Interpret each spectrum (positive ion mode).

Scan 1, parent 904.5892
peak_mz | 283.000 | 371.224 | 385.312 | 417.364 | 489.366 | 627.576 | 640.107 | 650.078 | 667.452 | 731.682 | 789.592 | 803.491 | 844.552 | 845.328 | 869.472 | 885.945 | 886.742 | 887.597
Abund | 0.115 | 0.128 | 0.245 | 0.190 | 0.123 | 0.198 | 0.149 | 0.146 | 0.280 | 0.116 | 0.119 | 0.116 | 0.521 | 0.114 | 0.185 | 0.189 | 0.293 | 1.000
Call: Best ion formula, uncertain: C47H87NO13P+. Elutes at 17.0 min.

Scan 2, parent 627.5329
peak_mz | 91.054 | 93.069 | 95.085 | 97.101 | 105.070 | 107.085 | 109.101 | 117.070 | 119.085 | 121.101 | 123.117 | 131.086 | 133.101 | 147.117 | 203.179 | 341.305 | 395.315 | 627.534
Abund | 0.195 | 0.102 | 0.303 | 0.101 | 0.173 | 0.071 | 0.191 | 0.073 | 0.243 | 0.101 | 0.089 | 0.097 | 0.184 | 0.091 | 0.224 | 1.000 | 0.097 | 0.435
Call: Best ion formula, uncertain: C41H71O4+. Elutes at 17.2 min.
Fragment ions: 91.054 C7H7+; 93.069 C7H9+; 95.085 C7H11+; 97.101 C7H13+; 105.070 C8H9+; 107.085 C8H11+; 109.101 C8H13+; 117.070 C9H9+; 119.085 C9H11+; 121.101 C9H13+; 123.117 C9H15+; 131.086 C10H11+; 133.101 C10H13+; 147.117 C11H15+; 203.179 C15H23+; 341.305 C21H41O3+; 395.315 C24H43O4+; 627.534 precursor

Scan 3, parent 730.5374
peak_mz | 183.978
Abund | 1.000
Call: Likely the lipid PC 32:2 (C40H77NO8P, [M]+). This scan alone may not settle the call. Confidence 0.73. Elutes at 17.0 min.

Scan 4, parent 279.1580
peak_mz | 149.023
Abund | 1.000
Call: Ion C16H23O4+, likely [M+H]+ of C16H22O4; structure open. Class: Benzene and substituted derivatives. Confidence 0.77. Elutes at 18.3 min.
Fragment ions: 149.023 C8H5O3+
Chance of each structure for C16H22O4 [M+H]+: Dibutyl phthalate, CCCCOC(=O)c1ccccc1C(=O)OCCCC 0.27; Diisobutyl phthalate, CC(C)COC(=O)c1ccccc1C(=O)OCC(C)C 0.06; Octyl hydrogen phthalate, CCCCCCCCOC(=O)c1ccccc1C(=O)O 0.05; other 0.62

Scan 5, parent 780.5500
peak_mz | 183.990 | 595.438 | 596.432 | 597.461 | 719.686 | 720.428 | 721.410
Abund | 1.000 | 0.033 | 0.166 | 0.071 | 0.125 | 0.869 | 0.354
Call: Best ion formula, uncertain: C44H79NO8P+. Some main peaks are unassigned, so the spectrum may be mixed. Elutes at 17.5 min.

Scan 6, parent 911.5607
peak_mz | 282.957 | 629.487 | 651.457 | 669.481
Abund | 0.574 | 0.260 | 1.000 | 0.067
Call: Ion C47H85NaO13P+, likely [M+Na]+ of C47H85O13P; structure open. This scan alone may not settle the call. Confidence 0.75. Elutes at 17.8 min.

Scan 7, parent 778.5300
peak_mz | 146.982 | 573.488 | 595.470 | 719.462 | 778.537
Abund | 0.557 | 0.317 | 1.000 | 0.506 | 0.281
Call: Best ion formula, uncertain: C42H78NNaO8P+. Confidence 0.51. Elutes at 17.4 min.
Fragment ions: 146.982 C2H5NaO4P+; 573.488 C37H65O4+; 719.462 C39H69NaO8P+ (C3H9N lost); 778.537 precursor

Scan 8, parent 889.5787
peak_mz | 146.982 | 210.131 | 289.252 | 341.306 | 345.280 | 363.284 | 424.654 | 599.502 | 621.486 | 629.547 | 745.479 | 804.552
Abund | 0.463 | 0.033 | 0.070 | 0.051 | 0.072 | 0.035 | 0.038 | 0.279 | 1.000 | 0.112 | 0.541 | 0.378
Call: Likely the lipid PI 38:3 (C47H85O13P, [M+H]+). This scan alone may not settle the call. Confidence 0.71. Elutes at 17.8 min.
Fragment ions: 289.252 C20H33O+; 345.280 C23H37O2+; 599.502 C39H67O4+; 621.486 C34H70O7P+; 804.552 C43H81O11P+•

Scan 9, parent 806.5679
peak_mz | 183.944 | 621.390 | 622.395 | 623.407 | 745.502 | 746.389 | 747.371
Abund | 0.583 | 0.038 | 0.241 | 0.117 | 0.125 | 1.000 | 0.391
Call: Best ion formula, uncertain: C46H81NO8P+. Some main peaks are unassigned, so the spectrum may be mixed. Elutes at 17.9 min.

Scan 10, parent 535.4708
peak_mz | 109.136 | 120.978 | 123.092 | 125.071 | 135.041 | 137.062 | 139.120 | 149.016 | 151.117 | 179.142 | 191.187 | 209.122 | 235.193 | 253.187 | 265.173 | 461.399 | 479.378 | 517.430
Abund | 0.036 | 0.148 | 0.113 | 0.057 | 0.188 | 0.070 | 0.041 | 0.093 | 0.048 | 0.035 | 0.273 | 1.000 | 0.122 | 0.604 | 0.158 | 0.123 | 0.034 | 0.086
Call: Best ion formula, uncertain: C34H63O4+. This scan alone may not settle the call. Some main peaks are unassigned, so the spectrum may be mixed. Elutes at 18.0 min.

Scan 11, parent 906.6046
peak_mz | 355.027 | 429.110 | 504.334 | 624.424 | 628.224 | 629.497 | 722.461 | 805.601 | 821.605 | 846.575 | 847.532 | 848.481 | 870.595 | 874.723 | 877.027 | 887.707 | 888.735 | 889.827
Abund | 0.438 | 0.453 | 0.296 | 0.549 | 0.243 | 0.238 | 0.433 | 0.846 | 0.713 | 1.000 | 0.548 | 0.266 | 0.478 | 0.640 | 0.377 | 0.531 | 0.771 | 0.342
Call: Best ion formula, uncertain: C47H89NO13P+. This ion alone may not settle the call. Elutes at 17.8 min.

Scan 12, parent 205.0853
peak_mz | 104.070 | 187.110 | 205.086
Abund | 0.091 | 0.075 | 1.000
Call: Best ion formula, uncertain: C12H13O3+. This scan alone may not settle the call. Elutes at 16.8 min.

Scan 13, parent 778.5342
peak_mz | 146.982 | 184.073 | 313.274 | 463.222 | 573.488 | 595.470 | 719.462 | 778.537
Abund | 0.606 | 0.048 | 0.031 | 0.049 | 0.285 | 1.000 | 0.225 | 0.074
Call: Best ion formula, uncertain: C42H78NNaO8P+. Class: Glycerophospholipids. Confidence 0.51. Elutes at 17.9 min.
Fragment ions: 146.982 C2H5NaO4P+; 463.222 C23H37NaO6P+; 573.488 C37H65O4+; 719.462 C39H69NaO8P+ (C3H9N lost); 778.537 precursor

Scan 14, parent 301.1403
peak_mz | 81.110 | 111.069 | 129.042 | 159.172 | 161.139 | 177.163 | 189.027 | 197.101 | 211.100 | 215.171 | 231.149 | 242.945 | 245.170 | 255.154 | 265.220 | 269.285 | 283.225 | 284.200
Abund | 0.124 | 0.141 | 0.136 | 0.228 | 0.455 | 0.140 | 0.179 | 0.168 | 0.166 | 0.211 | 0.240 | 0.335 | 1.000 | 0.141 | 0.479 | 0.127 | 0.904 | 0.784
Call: Best ion formula, uncertain: C16H22NaO4+. This scan alone may not settle the call. Elutes at 17.7 min.

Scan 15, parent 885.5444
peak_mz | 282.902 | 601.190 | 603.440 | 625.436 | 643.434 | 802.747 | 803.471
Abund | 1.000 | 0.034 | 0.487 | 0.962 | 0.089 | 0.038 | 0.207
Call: Best ion formula, uncertain: C45H83NaO13P+. This scan alone may not settle the call. Elutes at 17.3 min.

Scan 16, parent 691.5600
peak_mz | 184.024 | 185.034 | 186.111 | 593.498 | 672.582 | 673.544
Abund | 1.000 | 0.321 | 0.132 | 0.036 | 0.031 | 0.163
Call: Reads as inorganic or metal-containing ion. This scan alone may not settle the call. Confidence 0.56. Elutes at 17.2 min.

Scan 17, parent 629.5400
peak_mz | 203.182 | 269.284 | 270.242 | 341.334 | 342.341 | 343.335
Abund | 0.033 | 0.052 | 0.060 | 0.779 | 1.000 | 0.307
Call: Best ion formula, uncertain: C41H71O4+. What was isolated is the M+2 isotope of that ion. Elutes at 17.0 min.

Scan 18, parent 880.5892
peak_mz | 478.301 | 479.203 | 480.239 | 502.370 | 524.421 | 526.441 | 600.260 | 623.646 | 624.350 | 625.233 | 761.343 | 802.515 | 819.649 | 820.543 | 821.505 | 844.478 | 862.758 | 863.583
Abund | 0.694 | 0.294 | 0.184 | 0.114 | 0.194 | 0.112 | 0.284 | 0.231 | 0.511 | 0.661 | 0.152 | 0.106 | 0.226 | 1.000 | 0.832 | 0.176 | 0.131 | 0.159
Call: Best ion formula, uncertain: C45H87NO13P+. This scan alone may not settle the call. Elutes at 17.3 min.

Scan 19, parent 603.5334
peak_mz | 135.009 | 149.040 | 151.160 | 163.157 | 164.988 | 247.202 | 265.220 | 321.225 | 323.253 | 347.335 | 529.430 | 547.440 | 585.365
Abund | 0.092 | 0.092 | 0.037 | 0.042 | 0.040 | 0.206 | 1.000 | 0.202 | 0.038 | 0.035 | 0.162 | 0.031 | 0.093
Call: Best ion formula, uncertain: C39H71O4+. Some main peaks are unassigned, so the spectrum may be mixed. Elutes at 16.9 min.

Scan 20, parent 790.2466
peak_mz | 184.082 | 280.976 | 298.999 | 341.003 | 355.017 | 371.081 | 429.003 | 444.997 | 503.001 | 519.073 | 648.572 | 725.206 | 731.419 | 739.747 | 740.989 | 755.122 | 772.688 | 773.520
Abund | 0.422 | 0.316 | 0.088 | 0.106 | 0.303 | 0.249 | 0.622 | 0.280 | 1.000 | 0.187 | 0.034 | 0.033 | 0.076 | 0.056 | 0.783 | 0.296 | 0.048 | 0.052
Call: Reads as siloxane background ion. This scan alone may not settle the call. Confidence 0.93. Elutes at 17.1 min.

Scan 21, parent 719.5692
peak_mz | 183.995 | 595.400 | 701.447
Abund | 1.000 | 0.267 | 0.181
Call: Best ion formula, uncertain: C39H80N2O7P+. Elutes at 17.5 min.

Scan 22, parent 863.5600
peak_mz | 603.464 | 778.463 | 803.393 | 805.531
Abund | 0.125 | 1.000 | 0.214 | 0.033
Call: Best ion formula, uncertain: C45H84O13P+. This scan alone may not settle the call. Confidence 0.61. Elutes at 17.4 min.
Fragment ions: 603.464 C37H63O6+; 778.463 C39H71O13P+•

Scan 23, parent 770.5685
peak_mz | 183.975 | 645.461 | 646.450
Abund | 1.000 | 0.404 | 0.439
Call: Best ion formula, uncertain: C43H81NO8P+. This scan alone may not settle the call. Some main peaks are unassigned, so the spectrum may be mixed. Elutes at 18.1 min.

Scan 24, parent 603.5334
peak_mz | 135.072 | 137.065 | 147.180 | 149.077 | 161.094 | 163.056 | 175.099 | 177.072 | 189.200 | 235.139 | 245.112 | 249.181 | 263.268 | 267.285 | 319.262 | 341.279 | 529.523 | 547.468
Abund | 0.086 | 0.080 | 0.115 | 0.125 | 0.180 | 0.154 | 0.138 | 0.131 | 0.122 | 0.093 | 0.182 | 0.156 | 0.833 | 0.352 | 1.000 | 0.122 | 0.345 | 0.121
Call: Best ion formula, uncertain: C39H71O4+. Some main peaks are unassigned, so the spectrum may be mixed. Elutes at 17.3 min.

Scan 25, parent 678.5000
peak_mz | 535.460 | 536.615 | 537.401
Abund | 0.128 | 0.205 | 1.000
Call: Best ion formula, uncertain: C44H69ClNO2+. This scan alone may not settle the call. Some main peaks are unassigned, so the spectrum may be mixed. Elutes at 18.0 min.

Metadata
Source: Homo sapiens
Instrument: LTQ Velos ETD
Material: blood plasma
Method: LC-MS/MS lipidomics, positive mode
Clinical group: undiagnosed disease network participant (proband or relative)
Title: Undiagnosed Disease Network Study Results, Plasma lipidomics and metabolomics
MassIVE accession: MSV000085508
